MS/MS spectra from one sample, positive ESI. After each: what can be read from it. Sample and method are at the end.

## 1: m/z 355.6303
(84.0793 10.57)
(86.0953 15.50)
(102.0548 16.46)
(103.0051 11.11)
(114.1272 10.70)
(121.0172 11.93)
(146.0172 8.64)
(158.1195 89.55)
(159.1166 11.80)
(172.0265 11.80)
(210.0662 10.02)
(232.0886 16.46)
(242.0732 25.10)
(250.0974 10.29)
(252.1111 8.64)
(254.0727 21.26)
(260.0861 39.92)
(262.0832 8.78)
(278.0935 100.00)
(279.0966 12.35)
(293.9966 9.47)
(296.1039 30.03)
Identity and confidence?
By mass alone: 114.1272 C7H16N+, 102.0548 C4H8NO2+, 86.0953 C5H12N+, 84.0793 C5H10N+. tR 227 s.

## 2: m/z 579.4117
(116.0895 0.99)
(130.0873 6.54) "C6H12NO2+"
(147.1108 0.92)
(155.0992 0.94)
(159.1146 1.34) "C7H15N2O2+"
(161.1330 2.06) "C12H17+"
(172.1087 16.53) "C7H14N3O2+"
(173.1157 1.22)
(189.1386 1.17) "C12H17N2+"
(190.1354 1.22) "C11H16N3+"
(252.1968 1.09) "C15H26NO2+"
(319.2455 1.02)
(333.0640 1.09)
(337.2532 1.99) "C19H33N2O3+"
(355.2380 0.94) "C17H31N4O4+"
(362.1568 1.07)
(484.3519 2.19) "C29H46N3O3+ loss of C2H9NO3"
(485.3412 0.94)
(520.3755 2.16) "C29H50N3O5+ loss of C2H5NO"
(526.3604 4.50)
(527.3622 2.61) "C30H47N4O4+ loss of CH8O2"
(579.4105 100.00) "C31H55N4O6+ precursor"
Identity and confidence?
Tentative composition C31H55N4O6+. Estimated probability 0.86. tR 229 s.

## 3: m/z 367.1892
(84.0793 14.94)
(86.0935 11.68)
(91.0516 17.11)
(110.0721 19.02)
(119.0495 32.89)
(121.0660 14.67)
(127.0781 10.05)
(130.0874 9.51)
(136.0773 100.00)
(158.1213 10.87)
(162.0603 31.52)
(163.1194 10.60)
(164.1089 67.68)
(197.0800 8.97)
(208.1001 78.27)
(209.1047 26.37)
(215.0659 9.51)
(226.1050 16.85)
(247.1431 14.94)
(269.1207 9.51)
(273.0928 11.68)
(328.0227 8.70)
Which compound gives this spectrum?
Neutral losses: C8H13NO5 to 164.1089. tR 231 s.

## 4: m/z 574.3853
(82.9451 5.26)
(110.0708 53.27) "C5H8N3+"
(111.0649 4.67)
(128.9553 4.23)
(156.0779 4.53) "C6H10N3O2+"
(184.1103 99.41)
(185.1170 4.23)
(202.0508 4.82) "C11H8NO3+"
(226.1326 4.38)
(339.2350 4.67) "C23H31O2+"
(385.1988 4.53) "C23H29O5+"
(386.0889 7.01)
(424.9997 4.96)
(426.6673 6.42)
(462.1736 5.26)
(515.2596 8.91)
(517.2902 9.92)
(530.2916 4.67)
(532.2964 5.11)
(556.3759 19.13) "C32H50N3O5+ loss of H2O"
(557.3722 10.36)
(574.3856 100.00) "C32H52N3O6+ precursor"
Identity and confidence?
Tentative composition C32H52N3O6+. Estimated probability 0.86. tR 231 s.

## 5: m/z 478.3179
(88.0377 15.97)
(106.0489 100.00) "C3H8NO3+"
(119.0853 6.84) "C9H11+"
(120.0821 23.95) "C8H10N+"
(121.1000 7.98) "C9H13+"
(133.0994 6.84)
(146.0614 9.81) "C9H8NO+"
(147.1196 12.77)
(159.1184 16.19) "C12H15+"
(161.1337 11.40) "C12H17+"
(192.1054 20.98)
(199.1518 9.35)
(215.1826 11.98) "C16H23+"
(241.2051 7.98)
(309.2583 7.07) "C23H33+"
(319.2404 24.63) "C24H31+"
(337.2537 21.89) "C24H33O+"
(338.2632 8.89)
(355.2680 19.96) "C24H35O2+"
(442.3049 7.07)
(460.3065 19.38) "C27H42NO5+ loss of H2O"
(461.3101 9.35)
Best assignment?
Tentatively 7-oxoserinolithocholic acid, CC(CCC(=O)NC(CO)C(=O)O)C1CCC2C3C(=O)CC4CC(O)CCC4(C)C3CCC12C or a related isomer (C27H43NO6, [M+H]+). Class: Steroids and steroid derivatives. Estimated probability 0.51. tR 240 s.
Ranked candidates: 7-oxoserinolithocholic acid, CC(CCC(=O)NC(CO)C(=O)O)C1CCC2C3C(=O)CC4CC(O)CCC4(C)C3CCC12C as [M+H]+ 0.41 | Ser-aMCA, CC(CCC(=O)NC(CO)C(=O)O)C1CCC2C3C(O)C(O)C4CC(O)CCC4(C)C3CCC12C as [M+H-H2O]+ (in silico) 0.03 | something else 0.56

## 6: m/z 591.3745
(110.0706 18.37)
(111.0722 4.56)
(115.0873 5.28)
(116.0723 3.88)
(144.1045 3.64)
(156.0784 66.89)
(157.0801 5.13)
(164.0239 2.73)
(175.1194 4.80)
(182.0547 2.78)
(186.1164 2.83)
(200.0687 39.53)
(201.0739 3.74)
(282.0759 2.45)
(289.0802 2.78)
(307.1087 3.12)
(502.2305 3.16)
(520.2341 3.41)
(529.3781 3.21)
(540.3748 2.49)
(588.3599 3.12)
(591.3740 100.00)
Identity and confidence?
By mass alone: 144.1045 C7H14NO2+, 116.0723 C5H10NO2+, 115.0873 C5H11N2O+. Tentative formulas, best first: C31H51N4O7+ (84% of fragment height). tR 241 s.

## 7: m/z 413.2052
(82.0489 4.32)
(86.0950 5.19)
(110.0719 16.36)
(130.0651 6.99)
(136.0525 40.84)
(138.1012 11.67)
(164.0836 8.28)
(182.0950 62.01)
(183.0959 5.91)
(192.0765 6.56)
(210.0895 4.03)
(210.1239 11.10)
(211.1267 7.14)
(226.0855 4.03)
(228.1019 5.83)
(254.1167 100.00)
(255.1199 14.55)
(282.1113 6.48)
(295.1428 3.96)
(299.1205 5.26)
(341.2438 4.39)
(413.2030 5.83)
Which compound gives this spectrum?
Neutral losses: C8H13NO5 to 210.1239. By mass alone: 86.0950 C5H12N+. tR 241 s.

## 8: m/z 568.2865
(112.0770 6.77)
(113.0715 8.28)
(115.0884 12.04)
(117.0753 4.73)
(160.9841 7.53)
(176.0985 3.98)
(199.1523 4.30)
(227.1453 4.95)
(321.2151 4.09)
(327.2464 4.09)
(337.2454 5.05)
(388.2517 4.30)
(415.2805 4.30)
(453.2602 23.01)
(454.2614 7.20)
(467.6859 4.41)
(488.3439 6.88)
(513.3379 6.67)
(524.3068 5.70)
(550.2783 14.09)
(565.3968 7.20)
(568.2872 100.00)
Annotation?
Neutral losses: H2O to 550.2783. By mass alone: 115.0884 C5H11N2O+. tR 246 s.

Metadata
MS platform: maXis
Study design: Synthetic mixtures of conjugated bile acids were made by coupling bile acids with amino acids and analysed by LC-MS/MS to build reference spectra. These standards support reverse metabolomics searches of public data. There are no biological groups to compare.
Run details: run type: standard; material: synthetic conjugated bile acid mixture (bile acids CA, CDCA, DCA, HDCA, UDCA, muricholic acids with amino acids); method: maXis Q-ToF LC-MS/MS
Title: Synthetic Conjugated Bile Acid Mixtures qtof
Tags: bile acids, synthesis, standards
